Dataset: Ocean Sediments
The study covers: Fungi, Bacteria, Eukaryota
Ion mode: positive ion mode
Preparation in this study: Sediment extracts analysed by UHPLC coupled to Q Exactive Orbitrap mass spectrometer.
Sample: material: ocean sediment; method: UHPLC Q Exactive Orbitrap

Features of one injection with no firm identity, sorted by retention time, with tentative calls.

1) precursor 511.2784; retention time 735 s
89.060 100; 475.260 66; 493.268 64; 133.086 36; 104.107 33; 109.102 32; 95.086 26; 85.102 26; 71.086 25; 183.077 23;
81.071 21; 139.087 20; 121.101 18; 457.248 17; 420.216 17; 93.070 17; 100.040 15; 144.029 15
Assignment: Ion C29H39N2O6+, likely [M+H]+ of C29H38N2O6; structure open. A better scan would help confirm this. Estimated probability 0.72.
Peak assignments: 475.260: C29H35N2O4+ (loss of 2 H2O); 457.248: C29H33N2O3+ (loss of 3 H2O); 183.077: C8H11N2O3+; 144.029: C5H6NO4+; 139.087: C7H11N2O+; 121.101: C9H13+; 109.102: C8H13+; 104.107: C5H14NO+; 100.040: C4H6NO2+; 95.086: C7H11+; 93.070: C7H9+; 85.102: C6H13+; 81.071: C6H9+; 71.086: C5H11+

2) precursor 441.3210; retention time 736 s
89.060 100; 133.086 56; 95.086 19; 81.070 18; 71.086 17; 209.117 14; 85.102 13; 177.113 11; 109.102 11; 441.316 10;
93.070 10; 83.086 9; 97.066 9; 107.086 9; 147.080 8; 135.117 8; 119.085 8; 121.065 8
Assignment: Ion C25H45O6+, likely [M+H]+ of C25H44O6; structure open. Estimated probability 0.79.
Candidates for C25H44O6 [M+H]+, with the chance of each: CCCCCCCCCc1ccc(OCCOCCOCCOCCOCCO)cc1: 0.47; CCCCCCCCCc1ccccc1OCCOCCOCCOCCOCCO: 0.04; not listed: 0.49
Peak assignments: 209.117: C12H17O3+; 147.080: C10H11O+; 135.117: C10H15+; 121.065: C8H9O+; 119.085: C9H11+; 109.102: C8H13+; 107.086: C8H11+; 97.066: C6H9O+; 95.086: C7H11+; 93.070: C7H9+; 85.102: C6H13+; 83.086: C6H11+; 81.070: C6H9+; 71.086: C5H11+

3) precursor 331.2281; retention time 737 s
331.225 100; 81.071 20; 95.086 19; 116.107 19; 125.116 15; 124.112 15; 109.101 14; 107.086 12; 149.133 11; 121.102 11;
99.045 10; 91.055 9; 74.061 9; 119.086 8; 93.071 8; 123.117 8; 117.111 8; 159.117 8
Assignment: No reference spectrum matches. No formula scored well. By mass alone: 159.117 C12H15+, 149.133 C11H17+, 124.112 C8H14N+, 123.117 C9H15+, 121.102 C9H13+, 119.086 C9H11+, 116.107 C6H14NO+, 109.101 C8H13+, 107.086 C8H11+, 99.045 C5H7O2+, 95.086 C7H11+, 93.071 C7H9+, 91.055 C7H7+, 81.071 C6H9+. Possible markers: 91.055 (benzyl or tropylium).

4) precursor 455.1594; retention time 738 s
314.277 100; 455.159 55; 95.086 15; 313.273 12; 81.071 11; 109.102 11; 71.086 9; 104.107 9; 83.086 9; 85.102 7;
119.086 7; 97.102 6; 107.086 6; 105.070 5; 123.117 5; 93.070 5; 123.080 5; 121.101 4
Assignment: Ion formula probably C19H27N4O7S+. The call may need more than this one scan. Much of the strong signal is not assigned to this ion.

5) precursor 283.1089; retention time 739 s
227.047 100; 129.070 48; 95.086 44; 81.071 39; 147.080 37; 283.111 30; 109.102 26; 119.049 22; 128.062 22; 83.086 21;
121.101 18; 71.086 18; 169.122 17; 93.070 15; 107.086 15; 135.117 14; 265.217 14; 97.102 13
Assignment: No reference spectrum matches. Formula candidates: C14H20O4P+ (score 0.42, explains 96%). Losses from the precursor: C4H8 to 227.047. By mass alone: 169.122 C10H17O2+, 135.117 C10H15+, 129.070 C10H9+, 121.101 C9H13+, 109.102 C8H13+, 107.086 C8H11+, 97.102 C7H13+, 95.086 C7H11+, 93.070 C7H9+, 83.086 C6H11+, 81.071 C6H9+, 71.086 C5H11+.

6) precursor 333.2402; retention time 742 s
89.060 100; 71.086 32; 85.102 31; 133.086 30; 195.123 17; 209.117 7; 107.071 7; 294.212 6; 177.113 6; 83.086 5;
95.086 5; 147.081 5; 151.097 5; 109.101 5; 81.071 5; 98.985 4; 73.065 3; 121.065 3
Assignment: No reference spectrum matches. No formula scored well. By mass alone: 133.086 C6H13O3+, 107.071 C4H11O3+, 95.086 C7H11+, 89.060 C4H9O2+, 85.102 C6H13+, 83.086 C6H11+. Possible markers: 133.086 (polyethylene glycol unit), 89.060 (polyethylene glycol unit).

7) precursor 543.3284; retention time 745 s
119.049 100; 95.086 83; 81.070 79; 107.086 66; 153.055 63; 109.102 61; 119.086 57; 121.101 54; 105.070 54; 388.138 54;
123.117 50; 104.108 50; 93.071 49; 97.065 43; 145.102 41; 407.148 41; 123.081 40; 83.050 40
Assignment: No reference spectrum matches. Formula candidates: C27H47N2O9+ (score 0.15, explains 86%). By mass alone: 153.055 C8H9O3+, 145.102 C11H13+, 123.117 C9H15+, 123.081 C8H11O+, 121.101 C9H13+, 119.086 C9H11+, 109.102 C8H13+, 107.086 C8H11+, 105.070 C8H9+, 104.108 C5H14NO+, 97.065 C6H9O+, 95.086 C7H11+, 83.050 C5H7O+, 81.070 C6H9+. Possible markers: 104.108 (choline).

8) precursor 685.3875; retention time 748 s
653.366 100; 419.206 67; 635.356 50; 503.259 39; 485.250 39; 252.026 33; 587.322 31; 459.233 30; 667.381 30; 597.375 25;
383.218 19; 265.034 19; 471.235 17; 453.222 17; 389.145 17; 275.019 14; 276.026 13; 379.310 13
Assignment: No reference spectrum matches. No formula scored well.
